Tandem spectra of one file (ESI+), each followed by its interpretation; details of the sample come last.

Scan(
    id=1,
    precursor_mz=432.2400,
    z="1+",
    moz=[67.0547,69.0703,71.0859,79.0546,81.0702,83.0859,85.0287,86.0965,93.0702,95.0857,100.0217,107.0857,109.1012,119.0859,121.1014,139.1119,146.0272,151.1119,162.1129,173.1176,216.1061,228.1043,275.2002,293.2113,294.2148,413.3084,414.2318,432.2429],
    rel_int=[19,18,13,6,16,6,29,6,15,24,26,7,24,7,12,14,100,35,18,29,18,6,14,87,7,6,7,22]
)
Best ion formula, uncertain: C21H38NO6S+. A better scan would help confirm this. Elutes at 4.3 min.
Fragment ions: 67.0547: C5H7+; 69.0703: C5H9+; 71.0859: C5H11+; 79.0546: C6H7+; 81.0702: C6H9+; 83.0859: C6H11+; 85.0287: C4H5O2+; 86.0965: C5H12N+; 93.0702: C7H9+; 95.0857: C7H11+; 100.0217: C4H6NS+; 107.0857: C8H11+; 109.1012: C8H13+; 119.0859: C9H11+; 121.1014: C9H13+; 139.1119: C9H15O+; 146.0272: C5H8NO2S+; 151.1119: C10H15O+; 162.1129: C7H16NO3+; 173.1176: C9H17O3+; 216.1061: C10H18NO2S+; 275.2002: C18H27O2+; 293.2113: C18H29O3+; 414.2318: C21H36NO5S+ loss of H2O; 432.2429: precursor

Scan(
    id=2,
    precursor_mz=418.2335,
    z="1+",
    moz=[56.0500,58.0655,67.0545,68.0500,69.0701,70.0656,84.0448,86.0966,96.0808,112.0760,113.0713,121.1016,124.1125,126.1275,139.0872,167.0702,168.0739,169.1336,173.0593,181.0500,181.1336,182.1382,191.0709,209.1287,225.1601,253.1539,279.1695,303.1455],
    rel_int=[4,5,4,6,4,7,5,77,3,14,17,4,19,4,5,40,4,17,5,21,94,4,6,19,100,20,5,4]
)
Tentative formulas, best first: C22H32N3O5+, score 0.65. If right, neutral C22H31N3O5, [M+H]+. Under C22H32N3O5+: main product ions: 225.1601 C12H21N2O2+, 209.1287 C11H17N2O2+, 191.0709 C11H11O3+, 181.1336 C10H17N2O+, 181.0500 C9H9O4+, 173.0593 C11H9O2+, 169.1336 C9H17N2O+, 167.0702 C9H11O3+, 139.0872 C7H11N2O+, 126.1275 C8H16N+, 124.1125 C8H14N+, 121.1016 C9H13+, 113.0713 C5H9N2O+, 112.0760 C6H10NO+, 86.0966 C5H12N+, 84.0448 C4H6NO+, 70.0656 C4H8N+, 69.0701 C5H9+, 68.0500 C4H6N+, 58.0655 C3H8N+. Elutes at 4.3 min.

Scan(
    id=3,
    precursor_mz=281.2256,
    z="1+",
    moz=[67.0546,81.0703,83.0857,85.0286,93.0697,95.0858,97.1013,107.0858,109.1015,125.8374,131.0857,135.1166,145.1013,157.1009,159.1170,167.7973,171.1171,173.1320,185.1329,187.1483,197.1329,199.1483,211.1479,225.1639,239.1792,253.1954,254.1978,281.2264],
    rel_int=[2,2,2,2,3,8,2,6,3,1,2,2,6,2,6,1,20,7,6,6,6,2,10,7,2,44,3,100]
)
Best ion formula, uncertain: C21H29+. Elutes at 4.3 min.
Fragment ions: 67.0546: C5H7+; 93.0697: C7H9+; 95.0858: C7H11+; 107.0858: C8H11+; 109.1015: C8H13+; 135.1166: C10H15+; 145.1013: C11H13+; 157.1009: C12H13+; 159.1170: C12H15+; 171.1171: C13H15+; 173.1320: C13H17+; 185.1329: C14H17+ loss of C7H12; 187.1483: C14H19+ loss of C7H10; 197.1329: C15H17+ loss of C6H12; 199.1483: C15H19+ loss of C6H10; 211.1479: C16H19+ loss of C5H10; 225.1639: C17H21+ loss of C4H8; 253.1954: C19H25+ loss of C2H4; 281.2264: precursor

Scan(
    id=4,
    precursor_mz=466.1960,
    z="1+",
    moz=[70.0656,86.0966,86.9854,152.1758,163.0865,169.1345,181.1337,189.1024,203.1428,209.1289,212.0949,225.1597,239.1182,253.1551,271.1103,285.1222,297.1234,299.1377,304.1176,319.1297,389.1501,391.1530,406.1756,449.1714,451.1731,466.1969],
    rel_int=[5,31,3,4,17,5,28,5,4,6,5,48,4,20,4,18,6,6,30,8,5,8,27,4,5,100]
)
Mass differences fit C2H4O2 to 406.1756. Small ions: 169.1345 C9H17N2O+, 86.0966 C5H12N+, 70.0656 C4H8N+. Possible markers: 86.0966 (leucine or isoleucine immonium). Tentative formulas, best first: C25H28N3O6+, score 0.17. Elutes at 4.3 min.

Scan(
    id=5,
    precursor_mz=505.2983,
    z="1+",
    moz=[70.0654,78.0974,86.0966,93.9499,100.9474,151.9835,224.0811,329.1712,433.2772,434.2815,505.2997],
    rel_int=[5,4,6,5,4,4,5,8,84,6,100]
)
Likely formula C23H46O10 ([M+Na]+, ion C23H46NaO10+). Another ion of the same compound would help confirm this. Elutes at 4.3 min.
Fragment ions: 433.2772: C20H42NaO8+ loss of C3H4O2; 505.2997: precursor

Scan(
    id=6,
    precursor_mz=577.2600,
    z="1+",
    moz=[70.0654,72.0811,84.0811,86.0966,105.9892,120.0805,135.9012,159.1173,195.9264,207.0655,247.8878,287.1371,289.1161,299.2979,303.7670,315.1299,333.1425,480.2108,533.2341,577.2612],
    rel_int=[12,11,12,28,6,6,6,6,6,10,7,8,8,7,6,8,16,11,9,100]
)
Small ions: 159.1173 C12H15+, 120.0805 C8H10N+, 86.0966 C5H12N+, 84.0811 C5H10N+, 72.0811 C4H10N+, 70.0654 C4H8N+. Possible markers: 120.0805 (phenylalanine immonium), 86.0966 (leucine or isoleucine immonium), 84.0811 (lysine or pipecolate immonium). Tentative formulas, best first: C25H41N2O13+, score 0.14. Elutes at 4.3 min.

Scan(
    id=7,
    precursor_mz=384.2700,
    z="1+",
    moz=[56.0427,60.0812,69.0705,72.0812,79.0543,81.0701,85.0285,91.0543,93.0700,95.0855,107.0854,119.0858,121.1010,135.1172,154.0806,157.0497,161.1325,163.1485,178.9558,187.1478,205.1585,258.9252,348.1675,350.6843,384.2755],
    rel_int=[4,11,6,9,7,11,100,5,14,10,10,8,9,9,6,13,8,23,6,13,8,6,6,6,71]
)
Small ions: 163.1485 C12H19+, 161.1325 C12H17+, 135.1172 C10H15+, 121.1010 C9H13+, 119.0858 C9H11+, 107.0854 C8H11+, 95.0855 C7H11+, 93.0700 C7H9+, 91.0543 C7H7+, 85.0285 C4H5O2+, 81.0701 C6H9+, 79.0543 C6H7+, 72.0812 C4H10N+, 69.0705 C5H9+, 60.0812 C3H10N+. Possible markers: 85.0285 (the acylcarnitine marker). Elutes at 4.3 min.

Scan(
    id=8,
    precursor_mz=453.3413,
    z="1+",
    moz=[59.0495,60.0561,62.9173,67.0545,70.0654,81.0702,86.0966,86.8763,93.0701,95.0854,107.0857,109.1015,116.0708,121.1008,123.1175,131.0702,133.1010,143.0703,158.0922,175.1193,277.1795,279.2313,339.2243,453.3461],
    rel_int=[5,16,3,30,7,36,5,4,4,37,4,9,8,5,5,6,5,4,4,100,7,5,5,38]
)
Small ions: 133.1010 C10H13+, 116.0708 C5H10NO2+, 109.1015 C8H13+, 95.0854 C7H11+, 81.0702 C6H9+, 70.0654 C4H8N+, 67.0545 C5H7+. Elutes at 4.4 min.

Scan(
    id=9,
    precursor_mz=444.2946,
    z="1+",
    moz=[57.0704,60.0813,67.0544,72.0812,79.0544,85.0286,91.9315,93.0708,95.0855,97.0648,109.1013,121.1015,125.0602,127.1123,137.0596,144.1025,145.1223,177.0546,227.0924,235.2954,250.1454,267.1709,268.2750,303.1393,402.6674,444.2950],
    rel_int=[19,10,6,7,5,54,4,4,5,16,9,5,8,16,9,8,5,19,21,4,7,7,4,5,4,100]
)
Likely formula C23H41NO7 ([M+H]+, ion C23H42NO7+). Class: Fatty Acyls. Elutes at 4.4 min.
Fragment ions: 57.0704: C4H9+; 60.0813: C3H10N+; 67.0544: C5H7+; 72.0812: C4H10N+; 79.0544: C6H7+; 85.0286: C4H5O2+; 93.0708: C7H9+; 95.0855: C7H11+; 97.0648: C6H9O+; 109.1013: C8H13+; 121.1015: C9H13+; 125.0602: C7H9O2+; 127.1123: C8H15O+; 137.0596: C8H9O2+; 144.1025: C7H14NO2+; 145.1223: C8H17O2+; 177.0546: C10H9O3+; 227.0924: C11H15O5+; 444.2950: precursor

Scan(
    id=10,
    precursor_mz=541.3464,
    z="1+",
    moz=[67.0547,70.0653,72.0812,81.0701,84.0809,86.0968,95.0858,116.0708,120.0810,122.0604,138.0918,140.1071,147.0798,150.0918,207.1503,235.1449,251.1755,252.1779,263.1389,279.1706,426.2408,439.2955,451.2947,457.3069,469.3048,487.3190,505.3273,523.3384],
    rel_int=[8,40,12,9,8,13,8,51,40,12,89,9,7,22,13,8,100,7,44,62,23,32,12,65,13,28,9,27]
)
Small ions: 150.0918 C9H12NO+, 140.1071 C8H14NO+, 138.0918 C8H12NO+, 122.0604 C7H8NO+, 120.0810 C8H10N+, 116.0708 C5H10NO2+, 95.0858 C7H11+, 86.0968 C5H12N+, 84.0809 C5H10N+, 81.0701 C6H9+, 72.0812 C4H10N+, 70.0653 C4H8N+, 67.0547 C5H7+. Possible markers: 120.0810 (phenylalanine immonium), 70.0653 (proline immonium). Tentative formulas, best first: C28H49N2O8+, score 0.34. Elutes at 4.4 min.

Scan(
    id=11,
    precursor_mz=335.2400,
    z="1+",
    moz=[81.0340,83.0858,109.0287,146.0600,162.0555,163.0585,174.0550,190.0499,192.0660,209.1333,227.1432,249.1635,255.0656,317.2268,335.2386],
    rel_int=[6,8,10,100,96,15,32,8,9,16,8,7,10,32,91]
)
Small ions: 109.0287 C6H5O2+, 83.0858 C6H11+, 81.0340 C5H5O+. Elutes at 4.4 min.

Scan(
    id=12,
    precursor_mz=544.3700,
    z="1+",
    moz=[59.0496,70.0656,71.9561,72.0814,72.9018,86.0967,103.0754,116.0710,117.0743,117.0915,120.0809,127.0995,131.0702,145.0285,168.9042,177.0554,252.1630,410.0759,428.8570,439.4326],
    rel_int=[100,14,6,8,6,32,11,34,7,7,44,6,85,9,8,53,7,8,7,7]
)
Small ions: 131.0702 C6H11O3+, 120.0809 C8H10N+, 117.0915 C6H13O2+, 116.0710 C5H10NO2+, 103.0754 C5H11O2+, 86.0967 C5H12N+, 72.0814 C4H10N+, 70.0656 C4H8N+, 59.0496 C3H7O+. Possible markers: 120.0809 (phenylalanine immonium), 86.0967 (leucine or isoleucine immonium). Elutes at 4.4 min.

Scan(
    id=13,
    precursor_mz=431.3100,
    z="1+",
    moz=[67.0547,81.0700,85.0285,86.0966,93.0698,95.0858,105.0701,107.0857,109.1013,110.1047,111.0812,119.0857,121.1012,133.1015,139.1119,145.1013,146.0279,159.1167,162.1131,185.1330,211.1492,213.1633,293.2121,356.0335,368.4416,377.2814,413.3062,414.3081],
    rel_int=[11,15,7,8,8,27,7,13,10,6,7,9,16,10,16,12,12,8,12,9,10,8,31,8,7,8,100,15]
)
Small ions: 162.1131 C7H16NO3+, 159.1167 C12H15+, 145.1013 C11H13+, 139.1119 C9H15O+, 133.1015 C10H13+, 121.1012 C9H13+, 119.0857 C9H11+, 111.0812 C7H11O+, 109.1013 C8H13+, 107.0857 C8H11+, 105.0701 C8H9+, 95.0858 C7H11+, 93.0698 C7H9+, 86.0966 C5H12N+, 85.0285 C4H5O2+, 81.0700 C6H9+, 67.0547 C5H7+. Elutes at 4.4 min.

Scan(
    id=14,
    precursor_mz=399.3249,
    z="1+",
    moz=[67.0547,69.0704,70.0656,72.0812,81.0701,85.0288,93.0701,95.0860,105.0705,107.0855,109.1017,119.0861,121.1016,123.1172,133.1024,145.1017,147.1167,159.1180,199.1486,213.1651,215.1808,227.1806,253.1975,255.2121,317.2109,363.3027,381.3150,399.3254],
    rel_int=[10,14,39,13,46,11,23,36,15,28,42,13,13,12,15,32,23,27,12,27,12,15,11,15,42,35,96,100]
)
Mass differences fit H2O to 381.3150. Small ions: 147.1167 C11H15+, 145.1017 C11H13+, 123.1172 C9H15+, 121.1016 C9H13+, 119.0861 C9H11+, 109.1017 C8H13+, 107.0855 C8H11+, 105.0705 C8H9+, 95.0860 C7H11+, 93.0701 C7H9+, 85.0288 C4H5O2+, 81.0701 C6H9+, 72.0812 C4H10N+, 70.0656 C4H8N+, 69.0704 C5H9+, 67.0547 C5H7+. Possible markers: 70.0656 (proline immonium). Elutes at 4.4 min.

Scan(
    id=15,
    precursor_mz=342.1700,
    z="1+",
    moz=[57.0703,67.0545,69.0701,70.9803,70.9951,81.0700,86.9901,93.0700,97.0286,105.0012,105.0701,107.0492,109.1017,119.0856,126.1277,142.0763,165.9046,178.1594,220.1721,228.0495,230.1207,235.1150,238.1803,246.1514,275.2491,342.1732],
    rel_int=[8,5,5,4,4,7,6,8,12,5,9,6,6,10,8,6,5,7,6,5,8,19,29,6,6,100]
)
Small ions: 126.1277 C8H16N+, 119.0856 C9H11+, 109.1017 C8H13+, 107.0492 C7H7O+, 105.0701 C8H9+, 97.0286 C5H5O2+, 93.0700 C7H9+, 81.0700 C6H9+, 69.0701 C5H9+, 67.0545 C5H7+, 57.0703 C4H9+. Elutes at 4.5 min.

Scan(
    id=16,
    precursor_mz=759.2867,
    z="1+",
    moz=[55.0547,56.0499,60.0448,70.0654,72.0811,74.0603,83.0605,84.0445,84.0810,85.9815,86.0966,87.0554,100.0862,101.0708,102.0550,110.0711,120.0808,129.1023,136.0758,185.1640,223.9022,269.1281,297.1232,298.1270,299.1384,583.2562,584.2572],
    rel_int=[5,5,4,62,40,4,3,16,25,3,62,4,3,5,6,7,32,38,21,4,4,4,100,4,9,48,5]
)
Best ion formula, uncertain: C39H43N4O12+. Class: Tetrapyrroles and derivatives. Elutes at 4.5 min.
Fragment ions: 55.0547: C4H7+; 56.0499: C3H6N+; 70.0654: C4H8N+; 72.0811: C4H10N+; 84.0445: C4H6NO+; 84.0810: C5H10N+; 86.0966: C5H12N+; 101.0708: C4H9N2O+; 102.0550: C4H8NO2+; 110.0711: C5H8N3+; 120.0808: C8H10N+; 129.1023: C6H13N2O+; 136.0758: C8H10NO+; 297.1232: C17H17N2O3+; 299.1384: C17H19N2O3+; 583.2562: C33H35N4O6+

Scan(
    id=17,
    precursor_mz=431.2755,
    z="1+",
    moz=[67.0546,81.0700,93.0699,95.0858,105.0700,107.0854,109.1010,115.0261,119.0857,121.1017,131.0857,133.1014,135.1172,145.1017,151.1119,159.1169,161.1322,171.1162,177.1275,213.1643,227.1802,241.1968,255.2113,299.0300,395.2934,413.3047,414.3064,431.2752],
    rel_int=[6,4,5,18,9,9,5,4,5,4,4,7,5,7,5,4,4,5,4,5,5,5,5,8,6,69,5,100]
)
Likely formula C24H40O5 ([M+Na]+, ion C24H40NaO5+). Elutes at 4.5 min.

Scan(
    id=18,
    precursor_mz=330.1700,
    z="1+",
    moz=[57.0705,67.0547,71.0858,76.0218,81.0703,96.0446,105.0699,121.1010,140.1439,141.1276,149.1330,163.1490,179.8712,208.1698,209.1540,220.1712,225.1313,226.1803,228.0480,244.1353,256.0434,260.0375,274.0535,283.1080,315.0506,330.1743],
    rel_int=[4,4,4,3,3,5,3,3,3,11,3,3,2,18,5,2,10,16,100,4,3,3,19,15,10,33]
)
Best ion formula, uncertain: C19H24NO4+. A better scan would help confirm this. Some main peaks are unassigned, so the spectrum may be mixed. Elutes at 4.5 min.

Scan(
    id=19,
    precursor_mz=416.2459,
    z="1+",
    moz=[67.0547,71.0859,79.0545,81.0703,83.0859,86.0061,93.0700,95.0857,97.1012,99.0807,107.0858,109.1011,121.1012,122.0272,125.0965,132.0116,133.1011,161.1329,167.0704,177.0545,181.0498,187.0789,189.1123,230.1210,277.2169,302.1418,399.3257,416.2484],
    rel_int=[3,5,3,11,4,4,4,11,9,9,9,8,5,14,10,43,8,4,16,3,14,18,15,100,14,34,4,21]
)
Best ion formula, uncertain: C21H38NO5S+. A better scan would help confirm this. Elutes at 4.5 min.
Candidates for C21H37NO5S [M+H]+, with the chance of each: 10% CCCCCC=CC(CC(=O)CCCCCCCC(=O)O)SCC(N)C(=O)O (in silico); 90% other
Fragment ions: 71.0859: C5H11+; 81.0703: C6H9+; 95.0857: C7H11+; 97.1012: C7H13+; 99.0807: C6H11O+; 107.0858: C8H11+; 109.1011: C8H13+; 121.1012: C9H13+; 122.0272: C3H8NO2S+; 125.0965: C8H13O+; 132.0116: C4H6NO2S+; 133.1011: C10H13+; 167.0704: C9H11O3+; 181.0498: C9H9O4+; 187.0789: C9H15O2S+; 189.1123: C9H17O4+; 230.1210: C11H20NO2S+; 277.2169: C18H29O2+; 302.1418: C14H24NO4S+; 416.2484: precursor

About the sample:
Organism or sample type: Mus musculus
MS platform: Q Exactive
Preparation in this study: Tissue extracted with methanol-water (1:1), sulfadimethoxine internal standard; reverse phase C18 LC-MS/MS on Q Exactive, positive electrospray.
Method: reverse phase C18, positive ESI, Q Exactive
Extract: methanol-water (1:1)
Project: ABX 3D Mouse Plates 1-16
MassIVE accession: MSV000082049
